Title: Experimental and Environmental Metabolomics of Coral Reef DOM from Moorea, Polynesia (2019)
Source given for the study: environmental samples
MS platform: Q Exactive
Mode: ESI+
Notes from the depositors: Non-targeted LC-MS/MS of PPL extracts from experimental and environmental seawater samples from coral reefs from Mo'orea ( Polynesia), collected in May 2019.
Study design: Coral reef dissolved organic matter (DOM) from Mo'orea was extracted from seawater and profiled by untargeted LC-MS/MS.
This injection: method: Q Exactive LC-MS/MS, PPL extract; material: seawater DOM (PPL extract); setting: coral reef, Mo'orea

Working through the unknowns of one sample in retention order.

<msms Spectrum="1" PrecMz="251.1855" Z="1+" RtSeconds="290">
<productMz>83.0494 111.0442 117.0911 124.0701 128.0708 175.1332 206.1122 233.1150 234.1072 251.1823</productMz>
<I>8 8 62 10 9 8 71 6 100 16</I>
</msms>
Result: C12H27O5+; most likely C12H26O5 as [M+H]+. No structure assigned. Much of the strong signal is not assigned to this ion.

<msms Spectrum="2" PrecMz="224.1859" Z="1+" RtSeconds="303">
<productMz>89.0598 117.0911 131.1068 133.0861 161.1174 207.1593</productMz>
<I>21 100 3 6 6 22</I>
<label>"C4H9O2+" "C6H13O2+" "" "" "C8H17O3+" "C10H23O4+"</label>
</msms>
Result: [M+NH4]+ of C10H22O4; best candidate, uncertain: 1-ethoxy-2-[2-(2-ethoxyethoxy)ethoxy]ethane, CCOCCOCCOCCOCC. Likely class: Organooxygen compounds.
Possible structures for C10H22O4 [M+NH4]+ (probability): 0.61 1-ethoxy-2-[2-(2-ethoxyethoxy)ethoxy]ethane, CCOCCOCCOCCOCC | 0.39 none of these

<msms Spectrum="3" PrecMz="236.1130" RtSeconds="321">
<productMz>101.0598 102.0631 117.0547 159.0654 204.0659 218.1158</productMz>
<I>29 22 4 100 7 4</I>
<label>"C5H9O2+" "" "" "C7H11O4+" "" ""</label>
</msms>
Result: Likely triacetin, CC(=O)OCC(COC(C)=O)OC(C)=O (C9H14O6, [M+NH4]+).
Possible structures for C9H14O6 [M+NH4]+ (probability): 0.72 triacetin, CC(=O)OCC(COC(C)=O)OC(C)=O | 0.06 1,1-diacetyloxypropan-2-yl acetate, CC(=O)OC(C)C(OC(C)=O)OC(C)=O | 0.22 none of these

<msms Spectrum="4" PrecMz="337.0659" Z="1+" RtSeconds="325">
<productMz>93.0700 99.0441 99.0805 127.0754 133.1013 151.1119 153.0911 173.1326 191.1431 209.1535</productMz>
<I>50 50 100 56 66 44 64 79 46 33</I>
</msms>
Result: Low-mass fragments fit 133.1013 C10H13+, 127.0754 C7H11O2+, 99.0805 C6H11O+, 99.0441 C5H7O2+, 93.0700 C7H9+.

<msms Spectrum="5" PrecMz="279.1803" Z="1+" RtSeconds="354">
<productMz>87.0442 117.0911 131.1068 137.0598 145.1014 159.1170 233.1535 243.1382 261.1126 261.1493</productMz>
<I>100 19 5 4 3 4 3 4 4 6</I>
<label>"C4H7O2+" "C6H13O2+" "C7H15O2+" "" "" "" "" "" "" ""</label>
</msms>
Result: C13H27O6+; most likely C13H26O6 as [M+H]+. No structure assigned.

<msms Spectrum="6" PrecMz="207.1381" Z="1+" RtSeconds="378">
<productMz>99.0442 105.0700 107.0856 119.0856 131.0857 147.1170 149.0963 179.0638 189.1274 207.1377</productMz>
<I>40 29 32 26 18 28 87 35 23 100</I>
<label>"C5H7O2+" "C8H9+" "C8H11+" "C9H11+" "C10H11+" "C11H15+" "C10H13O+" "" "C13H17O+" "C13H19O2+ precursor"</label>
</msms>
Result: C13H19O2+; most likely C13H18O2 as [M+H]+. No structure assigned.

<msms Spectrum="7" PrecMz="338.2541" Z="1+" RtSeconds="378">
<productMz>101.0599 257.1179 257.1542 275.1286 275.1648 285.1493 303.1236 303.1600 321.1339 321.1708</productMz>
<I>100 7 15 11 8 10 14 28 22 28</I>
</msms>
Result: C16H36NO6+; most likely C16H32O6 as [M+NH4]+. No structure assigned. Much of the strong signal is not assigned to this ion.

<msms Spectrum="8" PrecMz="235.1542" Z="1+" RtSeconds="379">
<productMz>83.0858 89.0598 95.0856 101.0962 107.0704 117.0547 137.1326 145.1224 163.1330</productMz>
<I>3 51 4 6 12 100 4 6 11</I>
<label>"" "C4H9O2+" "" "C6H13O+" "C4H11O3+" "C5H9O3+" "C10H17+" "C8H17O2+" "C8H19O3+"</label>
</msms>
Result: C11H23O5+; most likely C11H22O5 as [M+H]+. No structure assigned.
Possible structures for C11H22O5 [M+H]+ (probability): 0.38 methyl 2-[2-(2-butoxyethoxy)ethoxy]acetate, CCCCOCCOCCOCC(=O)OC | 0.62 none of these

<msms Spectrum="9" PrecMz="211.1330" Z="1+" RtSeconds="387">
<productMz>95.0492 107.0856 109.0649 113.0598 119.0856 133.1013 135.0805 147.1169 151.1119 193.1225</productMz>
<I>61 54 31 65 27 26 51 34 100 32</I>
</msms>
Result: Mass differences fit H2O to 193.1225, C2H4O2 to 151.1119, CH2O2 + H2O to 147.1169. Low-mass fragments fit 151.1119 C10H15O+, 147.1169 C11H15+, 135.0805 C9H11O+, 133.1013 C10H13+, 119.0856 C9H11+, 113.0598 C6H9O2+, 109.0649 C7H9O+, 107.0856 C8H11+, 95.0492 C6H7O+.

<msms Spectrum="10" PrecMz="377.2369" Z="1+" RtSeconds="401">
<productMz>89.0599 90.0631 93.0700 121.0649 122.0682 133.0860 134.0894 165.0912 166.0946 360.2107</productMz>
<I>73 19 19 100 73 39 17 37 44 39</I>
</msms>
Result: C18H34NO7+; most likely C18H30O7 as [M+NH4]+. No structure assigned. What was isolated is the M+1 isotope of that ion.

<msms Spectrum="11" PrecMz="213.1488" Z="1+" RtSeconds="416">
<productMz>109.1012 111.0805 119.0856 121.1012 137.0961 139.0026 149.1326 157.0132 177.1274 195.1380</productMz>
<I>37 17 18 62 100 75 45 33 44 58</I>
<label>"C8H13+" "C7H11O+" "C9H11+" "C9H13+" "C9H13O+" "" "C11H17+" "" "C12H17O+" "C12H19O2+"</label>
</msms>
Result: C12H21O3+; most likely C12H20O3 as [M+H]+. No structure assigned.

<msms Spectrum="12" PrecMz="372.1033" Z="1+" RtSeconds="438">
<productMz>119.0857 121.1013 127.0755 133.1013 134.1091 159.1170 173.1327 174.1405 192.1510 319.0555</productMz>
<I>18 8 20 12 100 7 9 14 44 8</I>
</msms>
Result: Low-mass fragments fit 159.1170 C12H15+, 133.1013 C10H13+, 127.0755 C7H11O2+, 121.1013 C9H13+, 119.0857 C9H11+.

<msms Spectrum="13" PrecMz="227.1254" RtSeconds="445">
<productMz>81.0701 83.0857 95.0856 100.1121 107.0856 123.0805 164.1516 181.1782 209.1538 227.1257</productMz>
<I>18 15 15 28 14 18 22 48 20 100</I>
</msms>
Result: Best ion formula, uncertain: C10H20NaO4+. This scan alone may not settle the call.

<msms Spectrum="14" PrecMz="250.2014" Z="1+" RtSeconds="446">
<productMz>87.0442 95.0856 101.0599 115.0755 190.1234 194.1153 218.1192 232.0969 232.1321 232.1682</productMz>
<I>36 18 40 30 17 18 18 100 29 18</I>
<label>"C4H7O2+" "C7H11+" "C5H9O2+" "C6H11O2+" "" "" "" "" "" ""</label>
</msms>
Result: Best ion formula, uncertain: C12H28NO4+. This ion alone may not settle the call.

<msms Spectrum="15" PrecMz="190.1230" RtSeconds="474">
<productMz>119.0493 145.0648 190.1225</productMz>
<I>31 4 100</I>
<label>"C8H7O+" "C10H9O+" "C12H16NO+ precursor"</label>
</msms>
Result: Composition C12H16NO+; not identified further. This scan alone may not settle the call.

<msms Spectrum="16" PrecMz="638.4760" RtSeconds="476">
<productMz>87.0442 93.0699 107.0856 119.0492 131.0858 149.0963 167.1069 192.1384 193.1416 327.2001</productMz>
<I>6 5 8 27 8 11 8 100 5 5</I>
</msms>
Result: Low-mass fragments fit 167.1069 C10H15O2+, 149.0963 C10H13O+, 131.0858 C10H11+, 107.0856 C8H11+, 93.0699 C7H9+, 87.0442 C4H7O2+. Tentative formulas, best first: C35H64N3O7+, score 0.24.

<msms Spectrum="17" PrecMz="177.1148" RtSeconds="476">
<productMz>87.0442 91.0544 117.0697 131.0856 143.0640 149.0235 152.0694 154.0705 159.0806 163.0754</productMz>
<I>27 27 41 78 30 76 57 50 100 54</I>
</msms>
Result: Low-mass fragments fit 131.0856 C10H11+, 117.0697 C9H9+.

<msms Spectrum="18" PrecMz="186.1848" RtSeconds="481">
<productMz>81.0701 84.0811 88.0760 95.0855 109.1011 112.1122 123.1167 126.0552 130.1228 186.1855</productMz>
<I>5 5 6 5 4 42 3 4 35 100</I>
<label>"C6H9+" "C5H10N+" "C4H10NO+" "C7H11+" "C8H13+" "C7H14N+" "C9H15+" "" "C7H16NO+" "C11H24NO+ precursor"</label>
</msms>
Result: C11H24NO+; most likely C11H23NO as [M+H]+. No structure assigned.

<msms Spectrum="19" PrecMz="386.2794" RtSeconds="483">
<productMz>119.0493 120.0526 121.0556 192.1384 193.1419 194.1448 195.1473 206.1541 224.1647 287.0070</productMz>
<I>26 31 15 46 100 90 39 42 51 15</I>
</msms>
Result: No confident match or formula.

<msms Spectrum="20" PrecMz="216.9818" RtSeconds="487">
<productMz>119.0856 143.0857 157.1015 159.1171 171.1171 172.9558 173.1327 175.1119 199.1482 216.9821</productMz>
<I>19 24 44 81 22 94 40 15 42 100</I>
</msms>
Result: Best ion formula, uncertain: C9H7Cl2O2+. Much of the strong signal is not assigned to this ion.

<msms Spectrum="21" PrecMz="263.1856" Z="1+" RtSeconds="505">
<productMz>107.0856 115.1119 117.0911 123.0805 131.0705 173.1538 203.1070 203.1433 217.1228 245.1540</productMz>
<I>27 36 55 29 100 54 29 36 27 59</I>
<label>"C8H11+" "C7H15O+" "C6H13O2+" "C8H11O+" "C6H11O3+" "C10H21O2+" "" "" "" ""</label>
</msms>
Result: Best ion formula, uncertain: C13H27O5+.

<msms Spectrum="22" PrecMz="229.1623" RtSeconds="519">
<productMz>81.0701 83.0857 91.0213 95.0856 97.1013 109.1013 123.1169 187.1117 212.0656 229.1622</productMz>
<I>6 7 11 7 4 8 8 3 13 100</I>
<label>"C6H9+" "C6H11+" "C3H7OS+" "C7H11+" "C7H13+" "C8H13+" "C9H15+" "" "" "C13H25OS+ precursor"</label>
</msms>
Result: Best ion formula, uncertain: C13H25OS+.

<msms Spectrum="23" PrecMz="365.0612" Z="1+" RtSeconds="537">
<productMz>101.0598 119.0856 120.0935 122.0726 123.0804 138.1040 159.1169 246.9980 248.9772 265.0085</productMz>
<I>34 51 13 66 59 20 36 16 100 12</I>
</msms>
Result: Low-mass fragments fit 159.1169 C12H15+, 123.0804 C8H11O+, 119.0856 C9H11+, 101.0598 C5H9O2+. Tentative formulas, best first: C18H18ClO4S+, score 0.32; C15H18BrN4O2+, score 0.16; C19H18KO3S+, score 0.10.

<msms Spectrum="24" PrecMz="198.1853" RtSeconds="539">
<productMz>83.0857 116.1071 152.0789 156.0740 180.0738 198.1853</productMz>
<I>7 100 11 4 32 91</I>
<label>"C6H11+" "C6H14NO+" "" "" "" "C12H24NO+ precursor"</label>
</msms>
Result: [M+H]+ of C12H23NO; best candidate, uncertain: N-cyclohexylhexanamide, CCCCCC(=O)NC1CCCCC1.
Possible structures for C12H23NO [M+H]+ (probability): 0.59 N-cyclohexylhexanamide, CCCCCC(=O)NC1CCCCC1 | 0.41 none of these

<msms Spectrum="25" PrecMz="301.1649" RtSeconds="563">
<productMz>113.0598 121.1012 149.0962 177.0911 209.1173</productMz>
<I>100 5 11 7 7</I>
<label>"C6H9O2+" "C9H13+" "C10H13O+" "" "C12H17O3+"</label>
</msms>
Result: C15H25O6+; most likely C15H24O6 as [M+H]+. No structure assigned.

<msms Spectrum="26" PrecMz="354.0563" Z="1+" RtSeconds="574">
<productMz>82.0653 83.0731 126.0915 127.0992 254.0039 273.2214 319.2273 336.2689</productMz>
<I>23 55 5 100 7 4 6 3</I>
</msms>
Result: Low-mass fragments fit 82.0653 C5H8N+. Tentative formulas, best first: C16H17ClNO4S+, score 0.30; C9H18NNaO10P+, score 0.11.

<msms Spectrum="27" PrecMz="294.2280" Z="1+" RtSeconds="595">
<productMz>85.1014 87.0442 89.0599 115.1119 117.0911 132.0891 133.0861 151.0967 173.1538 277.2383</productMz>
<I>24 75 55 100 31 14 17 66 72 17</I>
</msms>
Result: Tentative formulas, best first: C14H32NO5+, score 0.78. If C14H32NO5+: main product ions: 173.1538 C10H21O2+, 151.0967 C6H15O4+, 133.0861 C6H13O3+, 117.0911 C6H13O2+, 115.1119 C7H15O+, 89.0599 C4H9O2+, 87.0442 C4H7O2+, 85.1014 C6H13+.

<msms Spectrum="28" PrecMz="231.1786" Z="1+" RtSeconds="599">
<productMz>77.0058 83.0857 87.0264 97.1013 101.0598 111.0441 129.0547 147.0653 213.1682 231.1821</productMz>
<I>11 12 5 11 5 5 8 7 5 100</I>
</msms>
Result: Mass differences fit H2O to 213.1682. Low-mass fragments fit 97.1013 C7H13+, 83.0857 C6H11+.

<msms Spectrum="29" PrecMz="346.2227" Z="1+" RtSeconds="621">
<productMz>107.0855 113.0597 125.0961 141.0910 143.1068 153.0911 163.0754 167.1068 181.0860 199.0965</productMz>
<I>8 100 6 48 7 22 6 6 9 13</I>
<label>"C8H11+" "C6H9O2+" "C8H13O+" "C8H13O2+" "C8H15O2+" "C9H13O2+" "C10H11O2+" "C10H15O2+" "C10H13O3+" "C10H15O4+"</label>
</msms>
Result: C17H32NO6+; most likely C17H28O6 as [M+NH4]+. No structure assigned.

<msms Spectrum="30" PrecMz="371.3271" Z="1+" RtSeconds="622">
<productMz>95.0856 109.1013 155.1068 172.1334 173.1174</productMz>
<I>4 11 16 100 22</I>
<label>"" "C8H13+" "C9H15O2+" "C9H18NO2+" "C9H17O3+"</label>
</msms>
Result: Best ion formula, uncertain: C21H43N2O3+. This ion alone may not settle the call.
